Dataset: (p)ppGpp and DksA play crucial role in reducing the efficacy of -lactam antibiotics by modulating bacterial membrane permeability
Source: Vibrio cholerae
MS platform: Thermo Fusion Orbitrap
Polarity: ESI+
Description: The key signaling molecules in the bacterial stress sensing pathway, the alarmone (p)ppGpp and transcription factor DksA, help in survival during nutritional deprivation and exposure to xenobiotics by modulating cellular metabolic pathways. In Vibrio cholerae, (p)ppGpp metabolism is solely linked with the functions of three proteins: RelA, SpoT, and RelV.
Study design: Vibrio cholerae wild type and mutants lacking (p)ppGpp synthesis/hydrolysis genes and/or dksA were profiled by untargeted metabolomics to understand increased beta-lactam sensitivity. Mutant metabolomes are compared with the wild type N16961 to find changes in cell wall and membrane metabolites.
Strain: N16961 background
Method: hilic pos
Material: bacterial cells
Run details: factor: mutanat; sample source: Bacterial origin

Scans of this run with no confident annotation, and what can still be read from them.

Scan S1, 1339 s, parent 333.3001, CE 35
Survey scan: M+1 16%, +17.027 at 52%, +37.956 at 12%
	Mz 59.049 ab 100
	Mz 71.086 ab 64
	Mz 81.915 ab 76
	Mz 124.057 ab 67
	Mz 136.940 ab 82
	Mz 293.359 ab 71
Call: Best ion formula, uncertain: C19H41O4+. This scan alone may not settle the call. Much of the strong signal is not assigned to this ion.

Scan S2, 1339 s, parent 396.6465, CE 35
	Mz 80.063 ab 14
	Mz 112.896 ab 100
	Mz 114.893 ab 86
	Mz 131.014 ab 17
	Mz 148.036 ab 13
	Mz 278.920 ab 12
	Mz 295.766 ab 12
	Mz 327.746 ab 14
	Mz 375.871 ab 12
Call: Reads as inorganic or metal-containing ion.

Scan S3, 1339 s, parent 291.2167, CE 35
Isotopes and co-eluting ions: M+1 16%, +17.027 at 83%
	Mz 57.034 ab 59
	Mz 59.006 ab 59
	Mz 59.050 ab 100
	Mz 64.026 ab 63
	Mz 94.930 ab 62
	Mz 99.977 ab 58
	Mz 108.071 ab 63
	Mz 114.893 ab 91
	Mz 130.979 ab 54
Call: Best ion formula, uncertain: C15H31O5+. Much of the strong signal is not assigned to this ion.

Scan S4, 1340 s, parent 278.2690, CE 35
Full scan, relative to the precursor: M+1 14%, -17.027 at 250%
	Mz 57.070 ab 34 ann C4H9+
	Mz 58.986 ab 3
	Mz 59.050 ab 100 ann C3H7O+
	Mz 71.086 ab 27 ann C5H11+
	Mz 81.956 ab 3
	Mz 84.019 ab 4
	Mz 85.102 ab 26 ann C6H13+
	Mz 103.076 ab 65 ann C5H11O2+
	Mz 121.086 ab 13 ann C5H13O3+
	Mz 149.024 ab 7
	Mz 201.047 ab 4
	Mz 209.797 ab 4
	Mz 219.058 ab 8
	Mz 224.901 ab 4
Call: Tentatively 1-[2-(2-methoxyethoxy)ethoxy]decane, CCCCCCCCCCOCCOCCOC or a related isomer (C15H32O3, [M+NH4]+). Class: Organooxygen compounds.
Chance of each structure for C15H32O3 [M+NH4]+: 1-[2-(2-methoxyethoxy)ethoxy]decane, CCCCCCCCCCOCCOCCOC, p=0.52; 2-(1-decoxypropan-2-yloxy)ethanol, CCCCCCCCCCOCC(C)OCCO, p=0.04; none of these, p=0.44

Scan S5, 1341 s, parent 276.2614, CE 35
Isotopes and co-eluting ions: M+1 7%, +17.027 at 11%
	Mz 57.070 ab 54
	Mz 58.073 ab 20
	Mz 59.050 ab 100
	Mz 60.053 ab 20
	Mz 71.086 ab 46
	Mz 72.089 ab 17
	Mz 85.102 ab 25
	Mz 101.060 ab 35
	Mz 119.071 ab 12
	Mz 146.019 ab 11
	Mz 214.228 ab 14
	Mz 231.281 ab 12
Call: Likely formula C16H34O3 ([M+H]+, ion C16H35O3+). What was isolated is the M+1 isotope of that ion.

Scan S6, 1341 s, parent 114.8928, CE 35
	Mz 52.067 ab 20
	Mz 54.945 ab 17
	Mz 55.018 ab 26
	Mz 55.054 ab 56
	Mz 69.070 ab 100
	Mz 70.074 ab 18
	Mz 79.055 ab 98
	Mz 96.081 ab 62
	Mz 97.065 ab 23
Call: No formula scored well. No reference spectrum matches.

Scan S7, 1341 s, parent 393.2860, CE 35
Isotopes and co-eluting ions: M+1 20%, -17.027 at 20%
	Mz 57.070 ab 3
	Mz 112.896 ab 19
	Mz 114.893 ab 3
	Mz 162.875 ab 3
	Mz 270.735 ab 2
	Mz 376.261 ab 100 ann C21H34N3O3+ (NH3 lost)
Call: Tentatively CC(C)(C)C(=O)Nc1cc(NC(=O)C(C)(C)C)cc(NC(=O)C(C)(C)C)c1 or a related isomer (C21H33N3O3, [M+NH4]+). Class: Benzene and substituted derivatives.
Chance of each structure for C21H33N3O3 [M+NH4]+: CC(C)(C)C(=O)Nc1cc(NC(=O)C(C)(C)C)cc(NC(=O)C(C)(C)C)c1, p=0.43; none of these, p=0.57

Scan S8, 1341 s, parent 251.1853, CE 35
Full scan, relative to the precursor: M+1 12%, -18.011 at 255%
	Mz 57.034 ab 15 ann C3H5O+
	Mz 59.050 ab 100 ann C3H7O+
	Mz 117.091 ab 8 ann C6H13O2+
	Mz 142.951 ab 5
	Mz 165.801 ab 5
Call: [M+H]+ of C12H26O5; best candidate, uncertain: Tetrapropylene glycol, CC(O)COC(C)COC(C)COC(C)CO.
Chance of each structure for C12H26O5 [M+H]+: Tetrapropylene glycol, CC(O)COC(C)COC(C)COC(C)CO, p=0.53; CC(O)COC(C)COCC(C)OCC(C)O, p=0.06; 1-[2-[2-(2-hydroxypropoxy)propoxy]propoxy]propan-2-ol, CC(O)COCC(C)OCC(C)OCC(C)O, p=0.05; CC(O)COCC(C)OC(C)COCC(C)O, p=0.05; 3-[3-[3-(3-hydroxypropoxy)propoxy]propoxy]propan-1-ol, OCCCOCCCOCCCOCCCO, p=0.05; none of these, p=0.26

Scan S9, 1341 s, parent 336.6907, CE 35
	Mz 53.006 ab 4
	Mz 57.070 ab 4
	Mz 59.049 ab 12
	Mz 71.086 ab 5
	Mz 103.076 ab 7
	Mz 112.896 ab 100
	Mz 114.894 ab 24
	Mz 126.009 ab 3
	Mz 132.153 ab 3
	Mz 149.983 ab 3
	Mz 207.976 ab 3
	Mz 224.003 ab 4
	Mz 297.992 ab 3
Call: Reads as inorganic or metal-containing ion.

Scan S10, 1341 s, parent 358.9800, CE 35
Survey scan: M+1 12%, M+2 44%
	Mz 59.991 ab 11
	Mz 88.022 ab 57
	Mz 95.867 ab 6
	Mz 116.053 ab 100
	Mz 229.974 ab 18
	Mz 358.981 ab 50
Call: Probably not a sample metabolite as such: aluminium adduct ion, AlC15H8O7S+.

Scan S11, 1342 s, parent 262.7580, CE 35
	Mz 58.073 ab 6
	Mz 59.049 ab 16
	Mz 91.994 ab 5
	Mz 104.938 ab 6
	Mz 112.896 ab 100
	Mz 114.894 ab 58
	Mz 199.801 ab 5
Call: Reads as inorganic or metal-containing ion. This scan alone may not settle the call.

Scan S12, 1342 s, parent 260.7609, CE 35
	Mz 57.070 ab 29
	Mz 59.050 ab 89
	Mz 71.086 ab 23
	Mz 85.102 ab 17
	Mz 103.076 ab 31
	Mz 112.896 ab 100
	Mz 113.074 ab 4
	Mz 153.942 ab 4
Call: No formula scored well. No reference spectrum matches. The spectrum may be mixed.

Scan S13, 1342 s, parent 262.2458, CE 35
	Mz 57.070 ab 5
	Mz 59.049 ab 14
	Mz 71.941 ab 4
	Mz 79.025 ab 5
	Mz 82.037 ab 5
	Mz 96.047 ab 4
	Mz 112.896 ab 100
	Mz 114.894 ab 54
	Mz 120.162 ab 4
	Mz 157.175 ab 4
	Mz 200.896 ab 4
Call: The ion is C15H33O3+. What was isolated is the M+1 isotope of that ion. The spectrum may be mixed.

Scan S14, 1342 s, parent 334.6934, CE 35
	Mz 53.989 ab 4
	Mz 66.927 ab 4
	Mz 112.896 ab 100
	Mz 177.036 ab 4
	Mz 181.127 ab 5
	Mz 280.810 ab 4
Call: Reads as inorganic or metal-containing ion.

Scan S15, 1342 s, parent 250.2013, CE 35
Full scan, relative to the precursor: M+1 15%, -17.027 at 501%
	Mz 57.034 ab 100 ann C3H5O+
	Mz 59.050 ab 35 ann C3H7O+
	Mz 70.880 ab 6
	Mz 99.081 ab 7 ann C6H11O+
	Mz 114.893 ab 6
	Mz 176.876 ab 8
Call: Best ion formula, uncertain: C12H28NO4+.
Chance of each structure for C12H24O4 [M+NH4]+: C=CCOCC(C)OCC(C)OCC(C)O, p=0.31; 2-[2-(2-prop-2-enoxypropoxy)propoxy]propan-1-ol, C=CCOC(C)COC(C)COC(C)CO, p=0.05; none of these, p=0.64

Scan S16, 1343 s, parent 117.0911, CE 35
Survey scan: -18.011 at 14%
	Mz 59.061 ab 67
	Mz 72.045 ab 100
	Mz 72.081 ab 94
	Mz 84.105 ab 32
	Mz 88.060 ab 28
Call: The ion is C6H13O2+. May be an in-source fragment. Much of the strong signal is not assigned to this ion.

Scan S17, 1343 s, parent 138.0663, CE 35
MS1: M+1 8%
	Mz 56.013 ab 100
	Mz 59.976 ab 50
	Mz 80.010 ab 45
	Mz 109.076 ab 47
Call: The ion is C6H8N3O+. Much of the strong signal is not assigned to this ion.

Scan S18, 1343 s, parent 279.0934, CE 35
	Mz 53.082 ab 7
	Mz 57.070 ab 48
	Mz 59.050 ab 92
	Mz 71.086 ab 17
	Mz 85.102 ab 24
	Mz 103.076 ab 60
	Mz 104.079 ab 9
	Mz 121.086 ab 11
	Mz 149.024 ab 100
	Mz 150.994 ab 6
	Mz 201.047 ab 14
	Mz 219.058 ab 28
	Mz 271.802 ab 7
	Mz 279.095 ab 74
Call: Best ion formula, uncertain: C18H16OP+. The spectrum may be mixed.

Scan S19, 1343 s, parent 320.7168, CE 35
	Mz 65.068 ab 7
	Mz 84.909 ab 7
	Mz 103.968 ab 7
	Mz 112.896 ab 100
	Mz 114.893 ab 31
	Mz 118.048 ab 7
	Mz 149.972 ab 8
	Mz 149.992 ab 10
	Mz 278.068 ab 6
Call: Reads as inorganic or metal-containing ion.

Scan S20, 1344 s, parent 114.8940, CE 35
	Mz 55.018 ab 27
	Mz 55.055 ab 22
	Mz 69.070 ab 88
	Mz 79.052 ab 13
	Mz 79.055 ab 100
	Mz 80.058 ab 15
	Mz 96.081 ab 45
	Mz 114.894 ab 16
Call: No formula scored well. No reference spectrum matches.

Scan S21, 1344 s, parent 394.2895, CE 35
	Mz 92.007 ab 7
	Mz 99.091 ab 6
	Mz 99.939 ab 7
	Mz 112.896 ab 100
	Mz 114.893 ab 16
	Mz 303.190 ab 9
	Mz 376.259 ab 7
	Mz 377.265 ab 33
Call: Best ion formula, uncertain: C21H37N4O3+. What was isolated is the M+1 isotope of that ion. The spectrum may be mixed.

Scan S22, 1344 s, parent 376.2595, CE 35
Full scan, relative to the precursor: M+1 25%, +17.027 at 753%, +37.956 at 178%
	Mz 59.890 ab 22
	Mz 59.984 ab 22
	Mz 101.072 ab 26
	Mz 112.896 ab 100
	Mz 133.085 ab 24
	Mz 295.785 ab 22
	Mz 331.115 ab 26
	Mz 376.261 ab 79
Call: Best ion formula, uncertain: C21H34N3O3+. Another ion of the same compound would help confirm this. Much of the strong signal is not assigned to this ion.

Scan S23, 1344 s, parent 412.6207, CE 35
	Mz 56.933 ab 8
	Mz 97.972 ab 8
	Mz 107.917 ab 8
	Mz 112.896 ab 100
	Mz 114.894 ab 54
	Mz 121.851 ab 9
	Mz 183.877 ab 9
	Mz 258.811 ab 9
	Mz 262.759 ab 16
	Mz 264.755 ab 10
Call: Reads as inorganic or metal-containing ion. This scan alone may not settle the call.

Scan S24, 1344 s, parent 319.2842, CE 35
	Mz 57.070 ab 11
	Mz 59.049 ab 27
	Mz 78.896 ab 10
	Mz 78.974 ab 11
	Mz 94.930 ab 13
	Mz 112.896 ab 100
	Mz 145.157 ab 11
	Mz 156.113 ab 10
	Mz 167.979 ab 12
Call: No formula scored well. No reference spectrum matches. The spectrum may be mixed.

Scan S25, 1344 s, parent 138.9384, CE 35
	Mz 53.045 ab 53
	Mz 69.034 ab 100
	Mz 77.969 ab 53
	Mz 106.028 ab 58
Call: Best ion formula, uncertain: C4HClNaS+. This scan alone may not settle the call. Much of the strong signal is not assigned to this ion. The spectrum may be mixed.

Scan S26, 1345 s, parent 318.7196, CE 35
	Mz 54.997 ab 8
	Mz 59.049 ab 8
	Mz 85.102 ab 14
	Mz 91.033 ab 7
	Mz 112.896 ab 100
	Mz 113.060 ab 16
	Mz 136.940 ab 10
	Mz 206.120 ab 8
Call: Reads as inorganic or metal-containing ion. The spectrum may be mixed.

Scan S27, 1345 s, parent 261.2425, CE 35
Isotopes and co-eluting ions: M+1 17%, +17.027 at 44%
	Mz 57.070 ab 39 ann C4H9+
	Mz 59.050 ab 94 ann C3H7O+
	Mz 71.086 ab 30 ann C5H11+
	Mz 85.102 ab 23 ann C6H13+
	Mz 103.076 ab 25 ann C5H11O2+
	Mz 112.896 ab 100
	Mz 131.002 ab 4
	Mz 145.136 ab 5
	Mz 189.199 ab 4
Call: Likely formula C15H32O3 ([M+H]+, ion C15H33O3+).
Chance of each structure for C15H32O3 [M+H]+: 1-[2-(2-methoxyethoxy)ethoxy]decane, CCCCCCCCCCOCCOCCOC, p=0.45; none of these, p=0.55

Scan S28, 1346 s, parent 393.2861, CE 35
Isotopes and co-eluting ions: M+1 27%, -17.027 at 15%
	Mz 54.000 ab 3
	Mz 54.949 ab 3
	Mz 57.070 ab 5 ann C4H9+
	Mz 58.907 ab 3
	Mz 64.059 ab 3
	Mz 112.896 ab 26
	Mz 114.893 ab 3
	Mz 130.957 ab 3
	Mz 292.203 ab 3
	Mz 302.188 ab 7
	Mz 368.431 ab 4
	Mz 376.261 ab 100 ann C21H34N3O3+ (NH3 lost)
Call: Best ion formula, uncertain: C21H37N4O3+. This scan alone may not settle the call.

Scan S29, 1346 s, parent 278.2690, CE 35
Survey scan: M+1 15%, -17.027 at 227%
	Mz 52.023 ab 4
	Mz 57.070 ab 30 ann C4H9+
	Mz 59.050 ab 100 ann C3H7O+
	Mz 71.086 ab 34 ann C5H11+
	Mz 85.102 ab 25 ann C6H13+
	Mz 98.953 ab 4
	Mz 103.076 ab 69 ann C5H11O2+
	Mz 121.087 ab 15 ann C5H13O3+
	Mz 149.023 ab 5
	Mz 177.134 ab 3
	Mz 201.047 ab 4
	Mz 203.998 ab 4
	Mz 219.057 ab 6
	Mz 261.735 ab 4
Call: Tentatively 1-[2-(2-methoxyethoxy)ethoxy]decane, CCCCCCCCCCOCCOCCOC or a related isomer (C15H32O3, [M+NH4]+). Class: Organooxygen compounds.
Chance of each structure for C15H32O3 [M+NH4]+: 1-[2-(2-methoxyethoxy)ethoxy]decane, CCCCCCCCCCOCCOCCOC, p=0.52; 2-(1-decoxypropan-2-yloxy)ethanol, CCCCCCCCCCOCC(C)OCCO, p=0.04; none of these, p=0.44
